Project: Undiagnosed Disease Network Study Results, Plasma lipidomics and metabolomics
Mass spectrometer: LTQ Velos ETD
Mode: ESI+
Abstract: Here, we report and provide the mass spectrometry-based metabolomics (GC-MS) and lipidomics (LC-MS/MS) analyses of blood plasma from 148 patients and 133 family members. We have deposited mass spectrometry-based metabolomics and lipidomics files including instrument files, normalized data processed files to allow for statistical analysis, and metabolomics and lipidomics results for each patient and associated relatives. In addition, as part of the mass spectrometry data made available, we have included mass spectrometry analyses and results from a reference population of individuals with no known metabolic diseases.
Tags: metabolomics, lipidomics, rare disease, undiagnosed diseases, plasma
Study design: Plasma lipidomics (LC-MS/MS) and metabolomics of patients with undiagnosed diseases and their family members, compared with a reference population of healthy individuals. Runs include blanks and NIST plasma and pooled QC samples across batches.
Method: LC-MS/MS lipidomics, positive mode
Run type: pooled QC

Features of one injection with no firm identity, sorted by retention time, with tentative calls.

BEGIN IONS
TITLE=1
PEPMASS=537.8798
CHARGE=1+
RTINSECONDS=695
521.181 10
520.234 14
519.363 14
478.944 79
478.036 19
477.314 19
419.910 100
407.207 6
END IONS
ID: Likely inorganic or metal-containing ion. This scan alone may not settle the call. Confidence 0.78.

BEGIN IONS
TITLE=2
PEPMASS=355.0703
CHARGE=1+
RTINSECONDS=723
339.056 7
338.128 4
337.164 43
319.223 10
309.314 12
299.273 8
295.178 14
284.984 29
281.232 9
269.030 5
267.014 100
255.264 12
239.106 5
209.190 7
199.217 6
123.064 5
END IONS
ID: Likely siloxane background ion. This scan alone may not settle the call. Confidence 0.93.

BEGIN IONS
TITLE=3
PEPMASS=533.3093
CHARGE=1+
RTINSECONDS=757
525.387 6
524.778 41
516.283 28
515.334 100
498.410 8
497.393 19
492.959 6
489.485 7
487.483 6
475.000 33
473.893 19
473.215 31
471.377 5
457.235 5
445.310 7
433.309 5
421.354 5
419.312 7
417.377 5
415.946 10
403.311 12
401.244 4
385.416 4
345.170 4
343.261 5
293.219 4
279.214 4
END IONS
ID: Ion formula probably C30H45O8+. This scan alone may not settle the call.

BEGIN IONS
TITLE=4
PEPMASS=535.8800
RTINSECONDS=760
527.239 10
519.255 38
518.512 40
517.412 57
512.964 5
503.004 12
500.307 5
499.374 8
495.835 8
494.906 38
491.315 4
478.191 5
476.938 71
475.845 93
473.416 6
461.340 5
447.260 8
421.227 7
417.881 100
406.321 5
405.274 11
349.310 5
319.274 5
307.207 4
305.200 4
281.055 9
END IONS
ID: Likely inorganic or metal-containing ion. This scan alone may not settle the call. Confidence 0.78.

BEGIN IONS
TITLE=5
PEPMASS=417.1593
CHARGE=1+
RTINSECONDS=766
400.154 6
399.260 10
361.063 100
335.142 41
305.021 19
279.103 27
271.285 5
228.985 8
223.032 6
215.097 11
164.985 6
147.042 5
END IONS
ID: Ion formula probably C19H31O6P2+. This scan alone may not settle the call.

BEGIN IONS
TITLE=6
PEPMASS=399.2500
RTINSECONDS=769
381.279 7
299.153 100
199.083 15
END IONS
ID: The ion is C18H40O7P+. This scan alone may not settle the call. Some main peaks are unassigned, so the spectrum may be mixed.

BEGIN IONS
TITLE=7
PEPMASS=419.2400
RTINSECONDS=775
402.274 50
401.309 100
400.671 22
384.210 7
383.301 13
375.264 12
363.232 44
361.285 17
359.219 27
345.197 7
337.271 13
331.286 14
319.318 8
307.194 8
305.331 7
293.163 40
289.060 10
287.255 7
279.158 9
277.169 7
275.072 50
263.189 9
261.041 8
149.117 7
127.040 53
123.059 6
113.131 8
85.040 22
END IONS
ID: Ion formula probably C22H36NaO6+.

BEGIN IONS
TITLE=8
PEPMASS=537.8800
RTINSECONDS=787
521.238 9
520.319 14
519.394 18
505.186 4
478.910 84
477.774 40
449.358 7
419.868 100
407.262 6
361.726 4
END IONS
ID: Likely inorganic or metal-containing ion. This scan alone may not settle the call. Confidence 0.78.

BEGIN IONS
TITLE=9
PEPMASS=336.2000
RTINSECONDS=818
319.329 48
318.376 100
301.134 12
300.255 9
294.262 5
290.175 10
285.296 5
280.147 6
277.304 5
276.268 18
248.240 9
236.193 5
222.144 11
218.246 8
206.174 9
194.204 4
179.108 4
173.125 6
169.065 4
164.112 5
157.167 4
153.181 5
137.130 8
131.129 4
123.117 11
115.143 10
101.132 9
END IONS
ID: Fragments with one fitting formula: 123.117 C9H15+, 101.132 C7H17+.

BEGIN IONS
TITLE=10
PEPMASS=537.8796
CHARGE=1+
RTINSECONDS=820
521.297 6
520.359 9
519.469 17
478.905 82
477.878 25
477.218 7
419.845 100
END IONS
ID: Likely inorganic or metal-containing ion. This scan alone may not settle the call. Confidence 0.78.

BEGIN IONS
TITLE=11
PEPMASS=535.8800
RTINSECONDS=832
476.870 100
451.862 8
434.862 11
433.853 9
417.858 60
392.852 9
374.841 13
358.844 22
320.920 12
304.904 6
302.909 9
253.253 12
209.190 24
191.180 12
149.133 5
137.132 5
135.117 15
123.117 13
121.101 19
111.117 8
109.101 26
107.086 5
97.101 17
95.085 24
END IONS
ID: Likely inorganic or metal-containing ion. Confidence 0.80.

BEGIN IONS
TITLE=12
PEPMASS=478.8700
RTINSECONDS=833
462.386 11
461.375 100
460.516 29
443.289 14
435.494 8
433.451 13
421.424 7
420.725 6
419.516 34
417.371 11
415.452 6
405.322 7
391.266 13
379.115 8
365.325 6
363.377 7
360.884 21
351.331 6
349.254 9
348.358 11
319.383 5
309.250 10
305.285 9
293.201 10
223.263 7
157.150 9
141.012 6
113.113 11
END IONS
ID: Likely inorganic or metal-containing ion. This scan alone may not settle the call. Confidence 0.78.

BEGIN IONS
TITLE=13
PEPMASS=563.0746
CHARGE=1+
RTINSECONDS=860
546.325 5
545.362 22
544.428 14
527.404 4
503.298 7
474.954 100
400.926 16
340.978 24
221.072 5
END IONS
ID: Likely siloxane background ion. This scan alone may not settle the call. Confidence 0.93.

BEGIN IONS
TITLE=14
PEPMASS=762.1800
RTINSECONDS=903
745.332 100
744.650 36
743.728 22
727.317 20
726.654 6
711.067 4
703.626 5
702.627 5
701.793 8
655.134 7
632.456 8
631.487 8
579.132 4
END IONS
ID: Likely siloxane background ion. This scan alone may not settle the call. Confidence 0.93.

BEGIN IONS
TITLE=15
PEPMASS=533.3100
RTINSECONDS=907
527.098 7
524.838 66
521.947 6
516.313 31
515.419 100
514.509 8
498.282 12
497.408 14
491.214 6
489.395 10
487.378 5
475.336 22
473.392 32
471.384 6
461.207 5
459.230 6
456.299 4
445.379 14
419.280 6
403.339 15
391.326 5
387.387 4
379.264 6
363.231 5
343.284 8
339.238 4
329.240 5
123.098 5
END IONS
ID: Ion formula probably C28H46NaO8+. This scan alone may not settle the call.

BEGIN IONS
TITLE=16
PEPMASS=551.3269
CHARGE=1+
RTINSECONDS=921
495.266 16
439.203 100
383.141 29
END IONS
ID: [M+H]+ of C34H47O4P; best candidate, uncertain: bis(2,4-ditert-butylphenyl) phenyl phosphate, CC(C)(C)c1ccc(OP(=O)(Oc2ccccc2)Oc2ccc(C(C)(C)C)cc2C(C)(C)C)c(C(C)(C)C)c1. Likely class: Organic phosphoric acids and derivatives. Confidence 0.55.
Ranked candidates for C34H47O4P [M+H]+: bis(2,4-ditert-butylphenyl) phenyl phosphate, CC(C)(C)c1ccc(OP(=O)(Oc2ccccc2)Oc2ccc(C(C)(C)C)cc2C(C)(C)C)c(C(C)(C)C)c1, p=0.55; other, p=0.45
Peaks: m/z 495.266 C30H40O4P+ (loss of C4H8); m/z 439.203 C26H32O4P+; m/z 383.141 C22H24O4P+

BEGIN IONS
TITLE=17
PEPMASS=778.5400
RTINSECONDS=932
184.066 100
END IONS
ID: Ion formula probably C44H77NO8P+. This scan alone may not settle the call.

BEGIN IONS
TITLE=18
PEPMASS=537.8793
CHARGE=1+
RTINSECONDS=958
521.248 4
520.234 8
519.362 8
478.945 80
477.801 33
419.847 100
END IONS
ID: Likely inorganic or metal-containing ion. Confidence 0.65.

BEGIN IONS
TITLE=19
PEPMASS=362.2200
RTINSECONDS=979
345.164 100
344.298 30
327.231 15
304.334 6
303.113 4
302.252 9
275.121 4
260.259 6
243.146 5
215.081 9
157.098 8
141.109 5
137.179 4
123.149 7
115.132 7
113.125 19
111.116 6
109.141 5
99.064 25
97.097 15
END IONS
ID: Fragments with one fitting formula: 157.098 C7H13N2O2+, 111.116 C8H15+.
